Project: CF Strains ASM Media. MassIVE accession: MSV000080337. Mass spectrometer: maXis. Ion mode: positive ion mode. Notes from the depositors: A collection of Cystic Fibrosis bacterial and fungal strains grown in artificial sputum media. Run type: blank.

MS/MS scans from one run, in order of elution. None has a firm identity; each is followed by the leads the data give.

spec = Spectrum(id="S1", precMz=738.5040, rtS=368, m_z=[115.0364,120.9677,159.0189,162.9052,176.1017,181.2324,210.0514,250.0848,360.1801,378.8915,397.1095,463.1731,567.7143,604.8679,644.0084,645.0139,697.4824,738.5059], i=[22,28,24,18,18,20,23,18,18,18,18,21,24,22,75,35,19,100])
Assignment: Ion formula probably C41H73NO8P+. A better scan would help confirm this.

spec = Spectrum(id="S2", precMz=760.5802, rtS=399, m_z=[104.1071,125.0045,176.0355,184.0731,184.8898,185.0776,200.1027,211.8179,251.2457,286.1414,315.1335,317.1552,393.0786,463.2835,582.0833,584.5174,585.2385,665.5407], i=[9,12,10,100,9,13,12,9,9,11,9,10,9,13,9,9,9,11], ann=["C5H14NO+","","C9H6NO3+","","","","","","","","C15H24O5P+","","","C23H44O7P+","","C35H71NO3P+","",""])
Assignment: Likely the lipid PC 34:1 (C42H82NO8P, [M+H]+).

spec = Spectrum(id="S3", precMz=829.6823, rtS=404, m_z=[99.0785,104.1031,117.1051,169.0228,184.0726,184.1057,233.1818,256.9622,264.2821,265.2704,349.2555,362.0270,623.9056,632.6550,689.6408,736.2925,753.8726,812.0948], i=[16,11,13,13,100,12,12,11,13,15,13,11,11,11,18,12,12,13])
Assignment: Ion formula probably C47H94N2O7P+.

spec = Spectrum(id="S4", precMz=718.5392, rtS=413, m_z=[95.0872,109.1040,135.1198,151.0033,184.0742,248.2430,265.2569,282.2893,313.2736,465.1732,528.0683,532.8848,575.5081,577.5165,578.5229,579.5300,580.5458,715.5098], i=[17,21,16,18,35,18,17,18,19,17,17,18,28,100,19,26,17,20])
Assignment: The ion is C39H77NO8P+.

spec = Spectrum(id="S5", precMz=758.5637, rtS=416, m_z=[48.0680,113.1170,130.0681,137.0164,146.9829,147.1129,184.0733,240.1694,265.2719,399.1399,490.1621,496.3544,503.3408,532.3017,569.2731,605.2537,739.4784,755.0681], i=[7,10,6,6,7,6,100,6,9,8,7,11,6,6,6,6,6,6], ann=["","","","","C4H4O4P+","","","","","","","C28H51NO4P+","","C26H47NO8P+","","","",""])
Assignment: Ion C42H81NO8P+, likely [M+H]+ of C42H80NO8P; structure open. Likely class: Glycerophospholipids. A better scan would help confirm this.

spec = Spectrum(id="S6", precMz=817.6824, rtS=416, m_z=[94.0760,104.1092,120.9676,142.9428,155.0061,169.0667,175.0401,184.0722,199.1283,264.2756,282.2678,289.9574,501.2513,551.4955,586.9811,633.5842,674.6079,810.4849], i=[14,11,9,10,9,11,9,100,9,10,11,10,9,10,12,13,10,10], ann=["","","C2H2O4P+","","","","C10H7O3+","","","","","","","","","C41H77O4+","C43H80NO4+",""])
Assignment: Likely the lipid PC O-38:2 (C46H90NO7P, [M+NH4]+).

spec = Spectrum(id="S7", precMz=831.6889, rtS=422, m_z=[117.0922,183.9236,184.0729,185.0495,185.0771,241.2427,264.2677,283.0237,329.0464,380.8593,450.9801,478.2367,585.3688,644.1063,688.6150,713.9025,827.3818,829.7163], i=[8,11,100,8,8,9,9,11,11,8,8,8,9,8,8,8,9,9], ann=["C6H13O2+","","","","","","C18H34N+","","","","","","","","","","",""])
Assignment: A weak lead: SM 42:1;O3, C47H95N2O7P, [M+H]+. A better scan would help confirm this.

spec = Spectrum(id="S8", precMz=815.6927, rtS=433, m_z=[125.0017,184.0737,185.0762,187.0805,352.2899,455.4068,551.5005,552.9206,561.3192,562.6151,583.3510,675.6052,675.6530,676.6338,699.4714,715.0613,764.2349,775.1932], i=[10,100,10,9,8,7,7,8,8,7,7,6,7,7,7,6,9,7], ann=["","","","","","","","","","","","C40H84O5P+","","C40H87NO4P+","","","",""])
Assignment: A weak lead: SM 42:1;O2, C47H95N2O6P, [M+H]+. A better scan would help confirm this.

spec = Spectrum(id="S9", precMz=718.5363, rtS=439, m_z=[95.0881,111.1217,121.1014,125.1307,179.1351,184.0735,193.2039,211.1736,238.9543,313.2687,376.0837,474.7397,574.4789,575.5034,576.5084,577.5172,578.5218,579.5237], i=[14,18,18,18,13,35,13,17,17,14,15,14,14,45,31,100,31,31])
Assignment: The ion is C39H77NO8P+.

spec = Spectrum(id="S10", precMz=803.6619, rtS=441, m_z=[90.9842,152.9736,184.0731,185.0790,186.0786,223.0586,353.3055,413.2540,472.2783,491.3409,551.5052,564.5121,605.5569,617.7840,627.5458,661.6215,662.6096,732.5059], i=[7,10,100,10,10,10,7,11,8,8,10,7,8,9,11,7,13,9], ann=["","","","","","","","","","","","C32H71NO4P+","C38H73N2O3+","","C38H76O4P+","","C42H80NO4+",""])
Assignment: Ion formula probably C45H92N2O7P+.

spec = Spectrum(id="S11", precMz=782.5600, rtS=445, m_z=[86.0970,104.1092,146.9840,167.0206,184.0724,220.1347,282.1474,309.3205,474.2152,542.4825,562.5202,598.9855,599.5013,651.4065,721.5176,722.5378,725.5119,725.5546], i=[14,16,21,12,100,13,11,11,11,15,11,12,12,12,11,11,12,11], ann=["C5H12N+","","C4H4O4P+","","","","","","","","","","","","C40H75NaO7P+ (C2H7NO lost)","","C39H75NaO8P+ (C3H7N lost)",""])
Assignment: Ion formula probably C42H82NNaO8P+. This ion alone may not settle the call.

spec = Spectrum(id="S12", precMz=810.5980, rtS=446, m_z=[115.0342,145.1090,184.0740,185.0748,186.0683,333.3514,470.9140,481.1756,483.2621,536.2302,551.5053,551.5703,625.5204,689.6515,741.0037,753.5671,793.6542,810.5923], i=[13,14,100,18,10,14,11,13,12,14,12,10,13,11,11,14,13,19], ann=["","","","","","C24H45+","","","","","C35H67O4+","","","","","","","precursor"])
Assignment: Likely the lipid PC 38:4 (C46H84NO8P, [M+H]+).

spec = Spectrum(id="S13", precMz=716.5217, rtS=450, m_z=[109.1046,111.1174,151.1498,184.0761,214.8784,263.2361,265.2572,266.2596,293.0799,308.3145,309.2891,313.2662,337.2899,575.5087,576.5091,577.5172,578.5182,579.5399], i=[10,10,12,14,11,11,12,11,11,11,11,10,12,25,46,100,34,14], ann=["","C8H15+","","","","C18H31O+","","","","","","","C25H37+","","C33H71NO4P+","C37H69O4+","","C37H71O4+"])
Assignment: Ion formula probably C39H75NO8P+. Likely class: Glycerophospholipids.

spec = Spectrum(id="S14", precMz=810.5977, rtS=472, m_z=[86.0970,118.0923,146.9802,157.1254,166.1534,184.0733,185.0493,185.0872,186.0798,208.0006,341.3064,390.1793,551.5044,603.5281,604.5198,606.5645,808.5884,810.6060], i=[9,8,8,7,7,100,13,13,10,14,10,7,9,8,8,12,8,9], ann=["C5H12N+","","","","","","","","","C5H7NO6P+","C21H41O3+","","C35H67O4+","","","C42H72NO+","","precursor"])
Assignment: Ion C46H85NO8P+, likely [M+H]+ of C46H84NO8P; structure open. Likely class: Glycerophospholipids.

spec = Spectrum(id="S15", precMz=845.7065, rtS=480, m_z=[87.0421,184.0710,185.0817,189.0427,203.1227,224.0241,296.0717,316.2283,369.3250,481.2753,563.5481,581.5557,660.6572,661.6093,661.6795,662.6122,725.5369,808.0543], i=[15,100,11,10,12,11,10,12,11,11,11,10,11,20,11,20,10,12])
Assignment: Ion formula probably C48H98N2O7P+. A better scan would help confirm this.

spec = Spectrum(id="S16", precMz=782.5638, rtS=489, m_z=[86.0983,124.9988,136.1221,144.0716,146.9822,184.0741,185.0773,195.0030,473.2637,577.5228,578.5261,596.5267,599.5036,666.4730,723.4982,725.5110,726.5496,782.5693], i=[5,7,5,5,13,100,5,5,5,6,5,4,8,6,4,5,6,11], ann=["","","","","C2H5NaO4P+","","","C3H9NaO6P+","","","","","","","C39H73NaO8P+ (C3H9N lost)","C39H75NaO8P+ (C3H7N lost)","C41H77NO7P+ (CH5NaO lost)","precursor"])
Assignment: Ion formula probably C42H82NNaO8P+. Likely class: Glycerophospholipids.

spec = Spectrum(id="S17", precMz=810.6002, rtS=495, m_z=[86.0990,120.9683,146.9852,154.0474,155.1844,184.0730,184.1100,185.0790,207.9973,235.0799,366.1337,413.2540,694.4282,713.6692,725.5574,749.5240,808.5551,810.5955], i=[6,7,6,7,6,100,8,11,7,6,6,5,5,5,8,6,10,11], ann=["","C2H2O4P+","C4H4O4P+","","","","C6H19NO3P+","","","","","","","","","","","precursor"])
Assignment: Likely the lipid PC 38:4 (C46H84NO8P, [M+H]+).

spec = Spectrum(id="S18", precMz=683.5413, rtS=506, m_z=[114.0492,117.0320,130.0954,131.0837,151.1498,163.9572,173.0967,220.1290,221.1388,256.8221,352.9318,353.2661,354.2694,355.0038,355.1536,367.2979,504.3537,665.6132], i=[9,13,11,9,11,10,11,10,10,9,9,100,31,11,11,9,11,9], ann=["","","","","","","C12H13O+","","","","","","","","","","",""])
Assignment: Ion formula probably C38H76NaO8+. A better scan would help confirm this.

spec = Spectrum(id="S19", precMz=742.5355, rtS=519, m_z=[109.1013,120.9671,149.1306,156.0424,164.0092,184.0726,185.0712,302.7138,306.2814,433.2921,577.5146,601.5170,602.5225,603.5334,604.5351,604.6183,605.5405,699.5712], i=[28,24,17,15,22,43,16,19,24,15,17,33,23,100,26,15,71,16], ann=["C8H13+","","","C3H11NO4P+","","","","","C20H36NO+","C26H41O5+","","C39H69O4+","C35H73NO4P+","C39H71O4+","","","",""])
Assignment: Ion formula probably C41H77NO8P+.

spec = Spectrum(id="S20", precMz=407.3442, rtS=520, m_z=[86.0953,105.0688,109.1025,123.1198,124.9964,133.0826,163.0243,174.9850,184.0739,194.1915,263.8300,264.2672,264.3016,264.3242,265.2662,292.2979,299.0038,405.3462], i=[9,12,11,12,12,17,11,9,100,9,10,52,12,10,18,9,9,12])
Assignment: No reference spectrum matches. No formula scored well. By mass alone: 109.1025 C8H13+, 86.0953 C5H12N+.

spec = Spectrum(id="S21", precMz=260.1633, rtS=522, m_z=[80.9759,85.0654,118.9710,131.0693,137.0838,146.0580,147.0666,148.0740,158.0601,160.0758,163.0598,175.0630,184.0961,186.0543,188.0705,189.0754,200.1083,260.1662], i=[7,7,10,8,9,27,28,11,8,8,9,100,7,7,12,14,7,32], ann=["","C5H9O+","","","","","","","C10H8NO+","C10H10NO+","","","","","C11H10NO2+ (C5H12 lost)","","C13H14NO+ (C3H8O lost)","precursor"])
Assignment: Ion C16H22NO2+, likely [M+H]+ of C16H21NO2; structure open. Likely class: Quinolines and derivatives.
Structure candidates for C16H21NO2 [M+H]+, most likely first: 2-heptyl-3-hydroxy-4(1H)-Quinolone, CCCCCCCc1nc2ccccc2c(O)c1O 0.21; none of these 0.79

spec = Spectrum(id="S22", precMz=845.7059, rtS=539, m_z=[142.1264,164.9820,184.0732,184.1015,185.0765,261.1599,266.9905,283.0130,305.9852,306.9811,324.0533,352.2822,535.4386,657.6976,661.6100,747.5056,785.5545,808.5750], i=[8,9,100,8,21,7,8,9,7,9,8,8,7,9,19,7,8,8], ann=["","","","","","","","","","","","C21H38NO3+","","C45H89N2+","","","",""])
Assignment: A weak lead: PC O-40:2, C48H94NO7P, [M+NH4]+. A better scan would help confirm this.

spec = Spectrum(id="S23", precMz=699.4742, rtS=547, m_z=[86.0971,87.0422,117.0888,175.1330,184.0726,185.0833,186.1274,215.1467,233.1773,244.1600,256.2554,312.2996,343.7054,441.3734,563.5230,603.5268,604.4144,605.5621], i=[13,10,11,14,100,18,12,12,22,14,15,10,11,10,12,14,12,15], ann=["C5H12N+","","","C9H19O3+","","","C13H16N+","","","","","","","C30H49O2+","","","C35H59NO5P+ (C2H9NO3 lost)",""])
Assignment: Ion formula probably C37H68N2O8P+.

spec = Spectrum(id="S24", precMz=792.5571, rtS=548, m_z=[83.0878,86.0962,123.1131,143.0902,184.0746,185.0759,186.1137,225.1566,265.2505,339.2935,419.3619,604.5350,605.5506,606.5449,651.5392,652.5297,789.6106,790.6248], i=[10,8,12,9,100,26,9,8,8,8,9,12,37,12,16,15,11,9], ann=["","C5H12N+","","","","","C9H16NO3+","","C18H33O+","","","","C39H73O4+","C38H72NO4+","C43H71O4+","","",""])
Assignment: Ion formula probably C45H79NO8P+. Likely class: Glycerophospholipids.

spec = Spectrum(id="S25", precMz=753.5857, rtS=560, m_z=[117.0900,135.1197,138.0555,145.0874,146.9817,164.0099,184.0739,442.2380,551.5069,570.5234,573.4753,577.5187,611.5001,614.5121,687.3844,694.5161,695.5096,697.4784], i=[13,16,33,14,29,29,100,15,22,24,13,14,14,14,13,37,22,21], ann=["C6H13O2+","","C7H8NO2+","","","C4H7NO4P+","","C22H37NO6P+","","C38H68NO2+","","","","","","C40H73NO6P+ (C3H9N lost)","C39H72N2O6P+ (C4H10 lost)",""])
Assignment: Ion formula probably C43H82N2O6P+. A better scan would help confirm this.
